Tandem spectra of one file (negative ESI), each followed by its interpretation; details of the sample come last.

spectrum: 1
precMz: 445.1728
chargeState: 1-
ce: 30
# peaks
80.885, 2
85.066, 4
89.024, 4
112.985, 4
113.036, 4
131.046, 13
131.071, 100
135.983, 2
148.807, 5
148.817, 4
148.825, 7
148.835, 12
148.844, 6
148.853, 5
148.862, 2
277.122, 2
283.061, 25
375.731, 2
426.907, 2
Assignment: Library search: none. Tentative formulas, best first: C21H25N4O7- (50% of fragment height). RT 48 s.

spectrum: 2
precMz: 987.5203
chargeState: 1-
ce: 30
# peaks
77.053, 4
102.058, 4
116.094, 5
120.069, 3
225.123, 4
460.075, 5
631.207, 4 C24H39O19-
941.513, 100 C48H77O18- loss of CH2O2
Assignment: Ion formula probably C49H79O20-. RT 49 s.

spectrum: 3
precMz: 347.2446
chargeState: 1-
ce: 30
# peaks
78.082, 1
78.959, 1
89.024, 1 C3H5O3-
89.969, 1
99.082, 2 C6H11O-
112.985, 2
129.092, 2 C7H13O2-
135.030, 2 C4H7O5-
139.113, 2 C9H15O-
143.108, 2 C8H15O2-
154.062, 17
155.108, 1 C9H15O2-
171.102, 5 C9H15O3-
201.114, 11 C10H17O4-
204.006, 1
211.134, 2
214.909, 1
215.129, 5 C11H19O4-
217.144, 4 C11H21O4-
229.144, 2 C12H21O4-
329.234, 14 C18H33O5- loss of H2O
347.244, 100 precursor
Assignment: Likely formula C18H36O6 ([M-H]-, ion C18H35O6-). RT 49 s.
Chance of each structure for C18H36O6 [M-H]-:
0.49 9,10,12,13-Tetrahydroxyoctadecanoic acid, CCCCCC(O)C(O)CC(O)C(O)CCCCCCCC(=O)O
0.06 9,10,11,12-tetrahydroxyoctadecanoic acid, CCCCCCC(O)C(O)C(O)C(O)CCCCCCCC(=O)O
0.45 none of these

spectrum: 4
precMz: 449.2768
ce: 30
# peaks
75.009, 7 C2H3O3-
89.024, 4 C3H5O3-
112.985, 4
135.030, 100 C4H7O5-
311.223, 10 C18H31O4-
329.234, 43 C18H33O5-
329.256, 2
Assignment: Ion formula probably C22H41O9-. RT 49 s.

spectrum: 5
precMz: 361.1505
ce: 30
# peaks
85.029, 20 C4H5O2-
89.024, 22 C3H5O3-
125.024, 18 C6H5O3-
126.905, 67
131.071, 31 C6H11O3-
135.030, 46 C4H7O5-
137.097, 31 C9H13O-
139.003, 21
151.040, 100 C8H7O3-
152.043, 34
153.045, 17
154.062, 33
155.108, 59 C9H15O2-
165.019, 38 C8H5O4-
171.103, 60 C9H15O3-
175.025, 44 C6H7O6-
183.030, 19 C8H7O5-
199.098, 24 C10H15O4-
201.113, 79 C10H17O4-
243.124, 65 C12H19O5-
Assignment: Ion formula probably C16H25O9-. Another ion of the same compound would help confirm this. The spectrum may be mixed. RT 49 s.

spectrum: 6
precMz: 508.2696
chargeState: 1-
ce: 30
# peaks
78.959, 3
81.916, 3
135.030, 7 C4H7O5-
152.996, 3
154.062, 4
171.102, 11 C9H15O3-
183.197, 3
196.038, 7 C5H11NO5P-
196.842, 3
197.118, 3
201.113, 3
211.134, 5 C12H19O3-
214.049, 5 C5H13NO6P-
245.091, 3
275.202, 3
293.212, 23 C18H29O3-
311.223, 100 C18H31O4-
356.943, 3
380.271, 3
464.302, 18
483.828, 2
508.268, 18 precursor
Assignment: Tentatively the lipid LPE 18:2;O2 (C23H44NO9P, [M-H]-). RT 50 s.

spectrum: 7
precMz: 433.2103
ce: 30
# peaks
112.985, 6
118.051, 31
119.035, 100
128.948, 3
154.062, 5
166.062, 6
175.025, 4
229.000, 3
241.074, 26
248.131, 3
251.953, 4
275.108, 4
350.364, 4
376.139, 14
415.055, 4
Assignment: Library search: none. Tentative formulas, best first: C21H29N4O6- (75% of fragment height). Assuming C21H29N4O6-: assigned ions: 275.108 C19H15O2-, 241.074 C12H9N4O2-, 175.025 C6H7O6-, 166.062 C7H8N3O2-, 154.062 C6H8N3O2-, 119.035 C4H7O4-, 118.051 C4H8NO3-. The spectrum may be mixed. RT 50 s.

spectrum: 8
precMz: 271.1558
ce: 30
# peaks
83.050, 34 C5H7O-
85.029, 100 C4H5O2-
89.024, 23 C3H5O3-
109.066, 33 C7H9O-
125.097, 32 C8H13O-
126.905, 72
135.030, 31 C4H7O5-
152.190, 19
155.118, 19
185.855, 19
191.144, 27 C13H19O- loss of CH4O4
192.990, 19
201.149, 19 C11H21O3- loss of C3H2O2
225.223, 31
253.180, 28
254.953, 20
Assignment: Ion formula probably C14H23O5-. RT 50 s.

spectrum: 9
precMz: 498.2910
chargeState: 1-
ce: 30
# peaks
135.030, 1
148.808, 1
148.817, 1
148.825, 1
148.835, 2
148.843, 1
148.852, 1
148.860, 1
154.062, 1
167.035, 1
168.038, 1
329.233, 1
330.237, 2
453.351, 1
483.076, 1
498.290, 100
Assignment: Ion formula probably C26H44NO6S-. A better scan would help confirm this. RT 50 s.

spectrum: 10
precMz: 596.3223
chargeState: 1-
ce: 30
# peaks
139.113, 3
154.062, 4
171.102, 6 C9H15O3-
211.134, 3
224.069, 6 C7H15NO5P-
242.080, 4
293.212, 13 C18H29O3-
311.223, 100 C18H31O4-
329.233, 11 C18H33O5-
536.300, 44 C25H47NO9P- loss of C2H4O2
Assignment: Tentatively the lipid LPC 18:2;O2 (C26H50NO9P, [M+HCOO]-). RT 51 s.

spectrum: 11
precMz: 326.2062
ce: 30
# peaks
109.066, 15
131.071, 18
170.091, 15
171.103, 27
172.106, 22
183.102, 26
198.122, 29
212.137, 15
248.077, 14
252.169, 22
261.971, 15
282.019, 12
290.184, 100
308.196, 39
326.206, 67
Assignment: Ion formula C18H29O5-; adduct and structure open. The selected precursor is its M+1 isotope peak. RT 51 s.

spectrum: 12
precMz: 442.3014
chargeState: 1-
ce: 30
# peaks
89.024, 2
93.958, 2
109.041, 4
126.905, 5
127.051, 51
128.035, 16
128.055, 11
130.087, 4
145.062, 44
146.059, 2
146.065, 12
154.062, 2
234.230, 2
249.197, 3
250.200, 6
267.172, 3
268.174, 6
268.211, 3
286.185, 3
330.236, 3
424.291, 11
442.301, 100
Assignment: Likely formula C23H42N2O6 ([M-H]-, ion C23H41N2O6-). The selected precursor is its M+1 isotope peak. RT 51 s.

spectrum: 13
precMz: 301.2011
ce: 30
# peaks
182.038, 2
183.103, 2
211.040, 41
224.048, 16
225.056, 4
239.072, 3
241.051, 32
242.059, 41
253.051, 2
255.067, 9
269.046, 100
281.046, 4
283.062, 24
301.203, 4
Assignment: Ion formula probably C16H29O5-. A better scan would help confirm this. The spectrum may be mixed. RT 51 s.

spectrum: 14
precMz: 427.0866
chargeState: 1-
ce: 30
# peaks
96.969, 15
112.986, 100 C2H2NaO4-
125.012, 9
154.062, 13
283.236, 9
343.213, 12
Assignment: Ion formula probably C16H20NaO12-. Another ion of the same compound would help confirm this. RT 51 s.

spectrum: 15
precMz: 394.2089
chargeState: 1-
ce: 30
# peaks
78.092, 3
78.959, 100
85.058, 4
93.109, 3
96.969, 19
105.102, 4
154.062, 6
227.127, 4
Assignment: Likely formula C18H35O7P ([M-H]-, ion C18H34O7P-). The selected precursor is its M+1 isotope peak. RT 51 s.

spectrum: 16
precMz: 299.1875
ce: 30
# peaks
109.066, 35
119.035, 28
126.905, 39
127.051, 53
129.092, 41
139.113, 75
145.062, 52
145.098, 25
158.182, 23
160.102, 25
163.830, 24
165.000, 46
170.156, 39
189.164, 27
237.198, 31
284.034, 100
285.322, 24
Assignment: Ion formula C16H27O5-; adduct and structure open. A better scan would help confirm this. Some main peaks are unassigned, so the spectrum may be mixed. RT 52 s.

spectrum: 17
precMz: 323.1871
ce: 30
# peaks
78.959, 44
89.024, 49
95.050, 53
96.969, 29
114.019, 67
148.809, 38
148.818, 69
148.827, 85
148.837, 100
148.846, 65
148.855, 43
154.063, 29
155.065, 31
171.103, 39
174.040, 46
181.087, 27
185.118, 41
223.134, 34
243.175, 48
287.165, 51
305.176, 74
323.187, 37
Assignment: Ion formula probably C18H27O5-. Some main peaks are unassigned, so the spectrum may be mixed. RT 52 s.

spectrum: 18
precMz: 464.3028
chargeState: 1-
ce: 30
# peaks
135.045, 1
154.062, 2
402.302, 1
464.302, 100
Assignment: Ion formula probably C26H42NO6-. A better scan would help confirm this. RT 53 s.

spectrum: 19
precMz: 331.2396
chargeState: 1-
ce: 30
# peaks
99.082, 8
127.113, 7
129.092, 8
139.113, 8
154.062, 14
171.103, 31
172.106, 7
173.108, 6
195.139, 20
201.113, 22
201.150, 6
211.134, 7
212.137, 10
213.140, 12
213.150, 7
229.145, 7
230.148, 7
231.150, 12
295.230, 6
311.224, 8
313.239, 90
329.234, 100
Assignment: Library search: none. No formula scored well. The spectrum may be mixed. RT 53 s.

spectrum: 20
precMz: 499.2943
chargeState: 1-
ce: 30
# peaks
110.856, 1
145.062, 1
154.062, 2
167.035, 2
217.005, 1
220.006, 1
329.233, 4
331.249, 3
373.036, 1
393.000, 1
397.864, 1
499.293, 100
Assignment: Ion formula probably C26H44NO6S-. The selected precursor is its M+1 isotope peak. RT 53 s.

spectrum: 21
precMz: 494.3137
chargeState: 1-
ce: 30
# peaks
89.024, 3 C3H5O3-
104.035, 4 C3H6NO3-
111.907, 2
154.062, 7
171.167, 2
201.037, 2
233.871, 2
240.910, 2
311.223, 4 C18H31O4-
329.234, 3 C18H33O5-
425.845, 2
432.312, 3 C26H42NO4- loss of CH2O3
464.302, 26 C26H42NO6- loss of CH2O
494.313, 100 precursor
Assignment: [M-H]- of C27H45NO7; a weak lead is Ser-CA, CC(CCC(=O)NC(CO)C(=O)O)C1CCC2C3C(O)CC4CC(O)CCC4(C)C3CC(O)C12C or something close to it. RT 53 s.
Chance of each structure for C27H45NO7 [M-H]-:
0.11 Ser-CA, CC(CCC(=O)NC(CO)C(=O)O)C1CCC2C3C(O)CC4CC(O)CCC4(C)C3CC(O)C12C
0.06 CC(CCC(=O)C(N)(CO)C(=O)O)C1CCC2C3C(O)CC4CC(O)CCC4(C)C3CC(O)C12C
0.83 none of these

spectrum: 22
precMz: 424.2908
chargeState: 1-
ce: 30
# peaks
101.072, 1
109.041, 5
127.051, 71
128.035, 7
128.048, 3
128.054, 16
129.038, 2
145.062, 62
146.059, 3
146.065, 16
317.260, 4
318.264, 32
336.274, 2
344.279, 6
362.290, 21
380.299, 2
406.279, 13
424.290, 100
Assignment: Likely formula C23H40N2O5 ([M-H]-, ion C23H39N2O5-). Class: Carboxylic acids and derivatives. The selected precursor is its M+1 isotope peak. RT 54 s.

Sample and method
Source: Helicoverpa armigera
Mass spectrometer: Thermo Fusion Tribrid Orbitrap
Medium: artificial diet
Time: mid response (12-24 h)
Method: negative mode
Material: whole larvae
Treatment: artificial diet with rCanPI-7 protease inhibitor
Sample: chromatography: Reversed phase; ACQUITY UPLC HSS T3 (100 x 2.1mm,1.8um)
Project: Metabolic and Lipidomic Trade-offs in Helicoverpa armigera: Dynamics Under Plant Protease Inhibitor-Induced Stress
